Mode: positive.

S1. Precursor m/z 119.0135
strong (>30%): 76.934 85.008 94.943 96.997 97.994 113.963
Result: Likely inorganic or metal-containing ion. This scan alone may not settle the call. Eluted at 11.6 min.

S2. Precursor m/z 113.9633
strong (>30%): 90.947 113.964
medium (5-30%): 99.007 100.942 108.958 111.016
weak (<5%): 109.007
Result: Likely inorganic or metal-containing ion. Eluted at 11.6 min.

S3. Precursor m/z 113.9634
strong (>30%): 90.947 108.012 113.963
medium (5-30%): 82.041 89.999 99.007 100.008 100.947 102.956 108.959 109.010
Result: Likely inorganic or metal-containing ion. Eluted at 11.6 min.

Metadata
Study organism: Escherichia coli
MS platform: maXis 4G
This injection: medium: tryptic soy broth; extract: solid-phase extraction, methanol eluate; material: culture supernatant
Dataset: AMG Bloom Attack
